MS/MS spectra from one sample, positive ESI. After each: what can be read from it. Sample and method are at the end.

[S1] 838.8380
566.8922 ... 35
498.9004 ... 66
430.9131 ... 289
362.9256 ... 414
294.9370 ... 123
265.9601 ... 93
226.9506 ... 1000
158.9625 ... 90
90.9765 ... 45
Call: Reads as salt cluster ion (C12H8O20F6Na11+). RT = 11.4 min

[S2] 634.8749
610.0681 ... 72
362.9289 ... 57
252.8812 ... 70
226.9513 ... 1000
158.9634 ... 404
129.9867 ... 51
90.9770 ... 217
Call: Reads as inorganic or metal-containing ion. RT = 9.5 min

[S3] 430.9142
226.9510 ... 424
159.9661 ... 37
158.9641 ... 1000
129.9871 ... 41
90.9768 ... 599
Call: Reads as salt cluster ion (C6H6O12Na7+). RT = 10.9 min

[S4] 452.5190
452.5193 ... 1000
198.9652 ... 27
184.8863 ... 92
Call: Reads as inorganic or metal-containing ion. RT = 9.1 min

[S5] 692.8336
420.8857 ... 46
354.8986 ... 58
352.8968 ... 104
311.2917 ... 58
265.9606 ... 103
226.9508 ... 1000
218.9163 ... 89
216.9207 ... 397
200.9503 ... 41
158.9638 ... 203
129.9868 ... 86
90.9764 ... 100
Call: Reads as inorganic or metal-containing ion. RT = 10.7 min

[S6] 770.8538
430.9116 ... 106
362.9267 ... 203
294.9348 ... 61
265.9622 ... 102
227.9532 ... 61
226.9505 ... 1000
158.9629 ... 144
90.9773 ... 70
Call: Reads as salt cluster ion (C11H7O18F6Na10+). This scan alone may not settle the call. RT = 10.7 min

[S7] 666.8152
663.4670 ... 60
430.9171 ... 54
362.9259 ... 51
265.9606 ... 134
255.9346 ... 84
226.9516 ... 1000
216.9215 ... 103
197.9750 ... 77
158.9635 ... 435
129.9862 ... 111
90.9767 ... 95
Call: Reads as inorganic or metal-containing ion. RT = 10.9 min

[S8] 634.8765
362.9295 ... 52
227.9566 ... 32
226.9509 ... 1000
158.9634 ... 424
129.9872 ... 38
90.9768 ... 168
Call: Reads as inorganic or metal-containing ion. RT = 11.1 min

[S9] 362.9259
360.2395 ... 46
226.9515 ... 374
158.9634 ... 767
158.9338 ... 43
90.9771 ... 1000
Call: Reads as inorganic or metal-containing ion. RT = 10.4 min

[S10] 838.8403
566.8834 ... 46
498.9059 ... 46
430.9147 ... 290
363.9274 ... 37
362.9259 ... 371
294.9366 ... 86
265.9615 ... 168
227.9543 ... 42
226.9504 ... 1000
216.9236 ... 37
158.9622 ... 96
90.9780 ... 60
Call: Reads as salt cluster ion (C12H8O20F6Na11+). RT = 11.2 min

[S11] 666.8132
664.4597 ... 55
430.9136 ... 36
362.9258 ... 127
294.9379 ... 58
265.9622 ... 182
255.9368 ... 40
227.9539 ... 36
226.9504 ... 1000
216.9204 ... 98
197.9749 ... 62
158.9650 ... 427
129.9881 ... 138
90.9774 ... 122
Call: Reads as inorganic or metal-containing ion. RT = 10.8 min

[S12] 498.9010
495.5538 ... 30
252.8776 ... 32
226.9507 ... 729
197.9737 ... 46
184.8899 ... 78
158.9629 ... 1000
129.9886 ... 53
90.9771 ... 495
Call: Reads as salt cluster ion (C7H3O10F6Na6+). RT = 10.4 min

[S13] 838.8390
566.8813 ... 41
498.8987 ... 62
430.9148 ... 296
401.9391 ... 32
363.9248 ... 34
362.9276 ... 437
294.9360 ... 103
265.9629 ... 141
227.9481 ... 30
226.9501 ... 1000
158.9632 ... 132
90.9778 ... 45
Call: Reads as salt cluster ion (C12H8O20F6Na11+). RT = 11.1 min

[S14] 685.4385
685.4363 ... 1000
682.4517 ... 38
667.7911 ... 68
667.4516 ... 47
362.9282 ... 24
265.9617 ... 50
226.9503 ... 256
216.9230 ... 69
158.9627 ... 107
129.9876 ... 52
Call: Ion formula C42H63NaO4P+; adduct and structure open. Another ion of the same compound would help confirm this. RT = 11.3 min

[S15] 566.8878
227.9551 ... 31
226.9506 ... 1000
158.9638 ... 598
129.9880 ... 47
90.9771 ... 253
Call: Reads as inorganic or metal-containing ion. RT = 11.0 min

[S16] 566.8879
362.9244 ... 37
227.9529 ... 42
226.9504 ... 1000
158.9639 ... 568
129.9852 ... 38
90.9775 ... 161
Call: Reads as inorganic or metal-containing ion. RT = 10.5 min

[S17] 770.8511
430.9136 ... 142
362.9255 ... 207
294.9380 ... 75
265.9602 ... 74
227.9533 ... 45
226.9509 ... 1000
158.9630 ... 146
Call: Reads as salt cluster ion (C11H7O18F6Na10+). This scan alone may not settle the call. RT = 11.3 min

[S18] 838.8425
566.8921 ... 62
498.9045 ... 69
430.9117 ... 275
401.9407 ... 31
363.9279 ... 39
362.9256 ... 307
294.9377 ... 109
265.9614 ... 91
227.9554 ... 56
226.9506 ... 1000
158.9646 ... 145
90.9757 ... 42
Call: Reads as salt cluster ion (C12H8O20F6Na11+). RT = 11.2 min

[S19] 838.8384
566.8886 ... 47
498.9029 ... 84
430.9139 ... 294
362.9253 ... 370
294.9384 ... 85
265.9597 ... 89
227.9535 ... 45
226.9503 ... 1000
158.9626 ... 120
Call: Reads as salt cluster ion (C12H8O20F6Na11+). RT = 11.5 min

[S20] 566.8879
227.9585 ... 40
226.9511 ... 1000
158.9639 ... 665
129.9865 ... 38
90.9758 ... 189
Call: Reads as inorganic or metal-containing ion. RT = 10.0 min

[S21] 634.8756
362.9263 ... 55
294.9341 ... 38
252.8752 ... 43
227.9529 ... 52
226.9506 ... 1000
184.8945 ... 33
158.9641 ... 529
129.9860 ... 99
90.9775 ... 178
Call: Reads as inorganic or metal-containing ion. RT = 10.1 min

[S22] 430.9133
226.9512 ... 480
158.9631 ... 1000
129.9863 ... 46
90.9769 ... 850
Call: Reads as salt cluster ion (C6H6O12Na7+). RT = 11.4 min

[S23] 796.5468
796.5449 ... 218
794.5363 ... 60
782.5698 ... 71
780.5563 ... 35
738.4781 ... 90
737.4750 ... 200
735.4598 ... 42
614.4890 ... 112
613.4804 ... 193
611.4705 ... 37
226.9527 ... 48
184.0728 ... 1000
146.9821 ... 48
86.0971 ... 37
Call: Best ion formula, uncertain: C42H80NNaO9P+. RT = 9.1 min.
Peak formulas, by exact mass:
m/z 146.9821 C2H5NaO4P+
m/z 737.4750 C39H71NaO9P+ (C3H9N lost)
m/z 796.5449 precursor

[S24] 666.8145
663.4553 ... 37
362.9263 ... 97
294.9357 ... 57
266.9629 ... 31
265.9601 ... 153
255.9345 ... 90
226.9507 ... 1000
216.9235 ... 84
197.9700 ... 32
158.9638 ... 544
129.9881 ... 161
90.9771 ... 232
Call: Reads as inorganic or metal-containing ion. RT = 11.2 min

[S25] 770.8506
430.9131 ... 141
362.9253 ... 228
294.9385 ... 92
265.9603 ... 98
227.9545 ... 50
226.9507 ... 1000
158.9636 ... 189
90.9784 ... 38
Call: Reads as salt cluster ion (C11H7O18F6Na10+). This scan alone may not settle the call. RT = 11.3 min

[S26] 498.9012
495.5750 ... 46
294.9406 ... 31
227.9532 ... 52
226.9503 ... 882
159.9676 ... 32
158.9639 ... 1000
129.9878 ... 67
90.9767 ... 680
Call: Reads as salt cluster ion (C7H3O10F6Na6+). RT = 11.0 min

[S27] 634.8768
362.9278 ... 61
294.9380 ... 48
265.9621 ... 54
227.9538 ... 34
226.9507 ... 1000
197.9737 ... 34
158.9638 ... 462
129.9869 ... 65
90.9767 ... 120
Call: Reads as inorganic or metal-containing ion. RT = 10.6 min

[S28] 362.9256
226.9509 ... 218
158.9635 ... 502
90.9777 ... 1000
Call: Reads as inorganic or metal-containing ion. RT = 11.5 min

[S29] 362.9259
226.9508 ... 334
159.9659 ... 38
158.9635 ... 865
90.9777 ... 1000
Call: Reads as salt cluster ion (C5H5O10Na6+). RT = 11.0 min

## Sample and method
Sample origin: Mus musculus
Instrument: impact
Preparation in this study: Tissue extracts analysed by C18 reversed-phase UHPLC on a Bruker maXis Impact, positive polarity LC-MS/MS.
Method: C18 RP-UHPLC positive maXis Impact
Treatment: GBS colonization
Material: uterus
